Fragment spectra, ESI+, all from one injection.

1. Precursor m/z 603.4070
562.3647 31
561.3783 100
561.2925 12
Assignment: Ion formula C30H60NaO10+; adduct and structure open. This ion alone may not settle the call. It comes off at 1112 s.

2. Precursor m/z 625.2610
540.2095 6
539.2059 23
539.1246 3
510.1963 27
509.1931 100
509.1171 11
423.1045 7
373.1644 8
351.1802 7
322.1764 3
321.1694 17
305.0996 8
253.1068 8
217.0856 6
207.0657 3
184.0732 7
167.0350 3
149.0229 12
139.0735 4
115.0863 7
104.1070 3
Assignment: Ion formula probably C32H42NaO11+. This scan alone may not settle the call. It comes off at 1115 s.
Peak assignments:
  139.0735 C6H12NaO2+
  149.0229 C8H5O3+
  217.0856 C13H13O3+
  253.1068 C13H17O5+
  305.0996 C14H18NaO6+
  321.1694 C18H25O5+
  351.1802 C19H27O6+
  373.1644 C21H25O6+
  423.1045 C21H20NaO8+

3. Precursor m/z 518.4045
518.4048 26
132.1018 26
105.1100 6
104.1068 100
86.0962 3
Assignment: Ion formula probably C28H56NO7+. It comes off at 1119 s.
Peak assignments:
  104.1068 C5H14NO+
  132.1018 C6H14NO2+
  518.4048 C28H56NO7+ precursor

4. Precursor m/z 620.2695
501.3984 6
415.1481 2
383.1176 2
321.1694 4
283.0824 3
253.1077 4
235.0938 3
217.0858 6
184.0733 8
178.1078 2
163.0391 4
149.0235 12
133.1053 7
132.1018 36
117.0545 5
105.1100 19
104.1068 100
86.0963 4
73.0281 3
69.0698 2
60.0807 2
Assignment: Ion formula C31H42NO12+; adduct and structure open. This scan alone may not settle the call. It comes off at 1120 s.
Peak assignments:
  117.0545 C5H9O3+
  149.0235 C8H5O3+
  217.0858 C13H13O3+
  253.1077 C13H17O5+
  321.1694 C18H25O5+

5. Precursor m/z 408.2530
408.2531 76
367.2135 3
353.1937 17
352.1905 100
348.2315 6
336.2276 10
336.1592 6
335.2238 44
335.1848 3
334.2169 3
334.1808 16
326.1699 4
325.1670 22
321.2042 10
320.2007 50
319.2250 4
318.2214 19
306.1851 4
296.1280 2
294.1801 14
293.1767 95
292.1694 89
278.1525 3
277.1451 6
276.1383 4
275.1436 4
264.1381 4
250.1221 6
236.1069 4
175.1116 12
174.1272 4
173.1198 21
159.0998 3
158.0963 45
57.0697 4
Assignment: Likely formula C26H33NO3 ([M+H]+, ion C26H34NO3+). It comes off at 1120 s.
Peak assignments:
  158.0963 C11H12N+
  173.1198 C12H15N+•
  175.1116 C12H15O+
  236.1069 C16H14NO+ loss of C10H20O2
  250.1221 C17H16NO+ loss of C9H18O2
  264.1381 C18H18NO+ loss of C8H16O2
  275.1436 C20H19O+ loss of C6H15NO2
  276.1383 C19H18NO+ loss of C7H16O2
  292.1694 C20H22NO+ loss of C6H12O2
  293.1767 C20H23NO+•
  318.2214 C23H28N+ loss of C3H6O3
  320.2007 C22H26NO+ loss of C4H8O2
  325.1670 C20H23NO3+•
  334.1808 C22H24NO2+ loss of C4H10O
  335.2238 C23H29NO+•
  336.1592 C21H22NO3+ loss of C5H12
  348.2315 C24H30NO+ loss of C2H4O2
  352.1905 C22H26NO3+ loss of C4H8
  408.2531 C26H34NO3+ precursor

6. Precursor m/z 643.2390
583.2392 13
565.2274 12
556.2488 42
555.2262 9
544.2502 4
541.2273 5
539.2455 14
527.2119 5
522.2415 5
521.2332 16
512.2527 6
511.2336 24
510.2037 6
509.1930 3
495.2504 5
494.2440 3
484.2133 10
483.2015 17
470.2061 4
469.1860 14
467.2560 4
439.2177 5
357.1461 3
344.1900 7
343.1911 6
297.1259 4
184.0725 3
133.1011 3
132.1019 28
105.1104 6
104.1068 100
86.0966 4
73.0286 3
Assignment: Likely formula C34H34N4O9 ([M+H]+, ion C34H35N4O9+). This scan alone may not settle the call. It comes off at 1124 s.
Peak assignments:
  86.0966 C5H12N+
  104.1068 C5H14NO+
  132.1019 C6H14NO2+
  470.2061 C28H28N3O4+ loss of C6H7NO5
  484.2133 C33H28N2O2+•
  512.2527 C31H34N3O4+ loss of C3HNO5
  527.2119 C26H31N4O8+ loss of C8H4O

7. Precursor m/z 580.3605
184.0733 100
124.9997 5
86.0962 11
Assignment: Likely formula C28H54NO9P ([M+H]+, ion C28H55NO9P+). It comes off at 1125 s.
Peak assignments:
  86.0962 C5H12N+
  124.9997 C2H6O4P+
  184.0733 C5H15NO4P+

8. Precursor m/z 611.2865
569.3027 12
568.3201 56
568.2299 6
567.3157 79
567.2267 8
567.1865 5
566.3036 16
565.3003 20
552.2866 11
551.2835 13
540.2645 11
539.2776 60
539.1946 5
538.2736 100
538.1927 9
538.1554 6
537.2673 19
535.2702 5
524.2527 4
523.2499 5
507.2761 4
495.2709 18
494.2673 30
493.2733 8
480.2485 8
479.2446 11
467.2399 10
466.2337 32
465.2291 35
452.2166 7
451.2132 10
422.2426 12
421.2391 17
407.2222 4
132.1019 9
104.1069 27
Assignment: Ion formula C35H39N4O6+; adduct and structure open. This scan alone may not settle the call. It comes off at 1129 s.

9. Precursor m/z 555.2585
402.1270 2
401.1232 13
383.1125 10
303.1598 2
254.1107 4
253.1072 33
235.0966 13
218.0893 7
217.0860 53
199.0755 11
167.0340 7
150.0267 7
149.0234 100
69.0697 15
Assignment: Ion formula probably C31H39O9+. This ion alone may not settle the call. It comes off at 1131 s.
Peak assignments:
  69.0697 C5H9+
  149.0234 C8H5O3+
  167.0340 C8H7O4+
  199.0755 C13H11O2+
  217.0860 C13H13O3+
  235.0966 C13H15O4+
  253.1072 C13H17O5+
  383.1125 C21H19O7+ loss of C10H20O2
  401.1232 C21H21O8+ loss of C10H18O

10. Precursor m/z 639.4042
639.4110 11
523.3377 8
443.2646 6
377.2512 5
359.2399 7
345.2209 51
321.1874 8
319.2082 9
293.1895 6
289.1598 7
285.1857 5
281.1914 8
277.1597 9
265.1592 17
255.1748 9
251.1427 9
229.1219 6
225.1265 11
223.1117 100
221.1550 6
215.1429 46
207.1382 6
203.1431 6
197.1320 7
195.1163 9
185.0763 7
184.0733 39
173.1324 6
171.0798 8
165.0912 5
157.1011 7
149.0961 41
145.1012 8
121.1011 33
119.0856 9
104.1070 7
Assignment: Small ions: 173.1324 C13H17+, 171.0798 C12H11O+, 165.0912 C10H13O2+, 157.1011 C12H13+, 149.0961 C10H13O+, 145.1012 C11H13+, 121.1011 C9H13+, 119.0856 C9H11+, 104.1070 C5H14NO+. It comes off at 1134 s.

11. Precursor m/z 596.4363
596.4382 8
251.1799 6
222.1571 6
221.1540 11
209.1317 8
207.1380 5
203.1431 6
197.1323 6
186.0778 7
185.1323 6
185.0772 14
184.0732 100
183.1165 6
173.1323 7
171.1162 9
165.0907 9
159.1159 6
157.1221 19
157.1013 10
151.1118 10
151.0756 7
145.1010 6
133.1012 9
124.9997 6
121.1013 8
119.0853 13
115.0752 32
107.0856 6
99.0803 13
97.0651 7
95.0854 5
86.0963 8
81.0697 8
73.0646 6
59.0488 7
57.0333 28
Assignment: Small ions: 173.1323 C13H17+, 171.1162 C13H15+, 157.1221 C9H17O2+, 157.1013 C12H13+, 151.1118 C10H15O+, 151.0756 C9H11O2+, 145.1010 C11H13+, 133.1012 C10H13+, 121.1013 C9H13+, 119.0853 C9H11+, 115.0752 C6H11O2+, 107.0856 C8H11+, 99.0803 C6H11O+, 97.0651 C6H9O+, 95.0854 C7H11+, 86.0963 C5H12N+, 81.0697 C6H9+, 73.0646 C4H9O+, 59.0488 C3H7O+, 57.0333 C3H5O+. It comes off at 1136 s.

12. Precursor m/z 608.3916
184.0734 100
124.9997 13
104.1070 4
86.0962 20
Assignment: A weak lead: PC 22:1;O, C30H58NO9P, [M+H]+. It comes off at 1137 s.
Peak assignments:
  86.0962 C5H12N+
  104.1070 C5H14NO+
  124.9997 C2H6O4P+
  184.0734 C5H15NO4P+

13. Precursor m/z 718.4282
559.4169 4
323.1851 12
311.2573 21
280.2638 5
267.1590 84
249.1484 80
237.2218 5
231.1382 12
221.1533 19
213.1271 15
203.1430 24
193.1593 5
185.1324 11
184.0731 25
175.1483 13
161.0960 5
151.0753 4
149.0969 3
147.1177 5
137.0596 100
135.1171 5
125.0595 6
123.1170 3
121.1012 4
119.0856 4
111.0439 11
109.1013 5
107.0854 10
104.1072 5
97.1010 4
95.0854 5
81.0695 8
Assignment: Tentative formulas, best first: C36H65NO11P+, score 0.71. Assuming C36H65NO11P+: assigned ions: 323.1851 C18H27O5+, 311.2573 C19H35O3+, 280.2638 C18H34NO+, 267.1590 C15H23O4+, 249.1484 C15H21O3+, 237.2218 C16H29O+, 231.1382 C15H19O2+, 221.1533 C14H21O2+, 213.1271 C15H17O+, 203.1430 C14H19O+, 193.1593 C13H21O+, 185.1324 C14H17+, 184.0731 C5H15NO4P+, 175.1483 C13H19+, 161.0960 C11H13O+, 151.0753 C9H11O2+, 137.0596 C8H9O2+, 135.1171 C10H15+, 125.0595 C7H9O2+, 111.0439 C6H7O2+, 109.1013 C8H13+, 107.0854 C8H11+, 104.1072 C5H14NO+, 97.1010 C7H13+, 95.0854 C7H11+, 81.0695 C6H9+. It comes off at 1146 s.

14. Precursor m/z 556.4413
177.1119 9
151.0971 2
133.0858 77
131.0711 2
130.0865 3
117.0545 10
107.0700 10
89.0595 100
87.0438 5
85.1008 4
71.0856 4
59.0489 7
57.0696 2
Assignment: [M+NH4]+ of C28H58O9; a weak lead is Octaethylene glycol monododecyl ether, CCCCCCCCCCCCOCCOCCOCCOCCOCCOCCOCCOCCO or something close to it. It comes off at 1146 s.
Possible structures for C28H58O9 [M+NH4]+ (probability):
  Octaethylene glycol monododecyl ether, CCCCCCCCCCCCOCCOCCOCCOCCOCCOCCOCCOCCO (0.55)
  something else (0.45)
Peak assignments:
  59.0489 C3H7O+
  85.1008 C6H13+
  87.0438 C4H7O2+
  89.0595 C4H9O2+
  107.0700 C4H11O3+
  117.0545 C5H9O3+
  133.0858 C6H13O3+
  177.1119 C8H17O4+

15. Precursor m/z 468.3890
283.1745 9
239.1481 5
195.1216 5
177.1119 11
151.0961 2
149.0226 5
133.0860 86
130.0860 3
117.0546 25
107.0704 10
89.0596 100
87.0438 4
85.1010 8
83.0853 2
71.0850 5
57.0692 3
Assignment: Likely formula C24H50O7 ([M+NH4]+, ion C24H54NO7+). It comes off at 1151 s.
Possible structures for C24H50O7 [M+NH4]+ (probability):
  Hexaethylene glycol monododecyl ether, CCCCCCCCCCCCOCCOCCOCCOCCOCCOCCO (0.38)
  CCCCCCCCCCC(C)OCCOCCOCCOCCOCCOCCO (in silico) (0.05)
  something else (0.57)
Peak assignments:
  71.0850 C5H11+
  85.1010 C6H13+
  107.0704 C4H11O3+
  117.0546 C5H9O3+
  195.1216 C8H19O5+
  239.1481 C10H23O6+
  283.1745 C12H27O7+ loss of C12H27N

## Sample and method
Source given for the study: environmental samples
Acquired on: Q Exactive
Preparation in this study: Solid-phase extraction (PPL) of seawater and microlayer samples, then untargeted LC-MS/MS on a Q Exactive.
Material: total organic matter
Setting: seaspray mesocosm
Extract: solid-phase extraction (PPL)
Title: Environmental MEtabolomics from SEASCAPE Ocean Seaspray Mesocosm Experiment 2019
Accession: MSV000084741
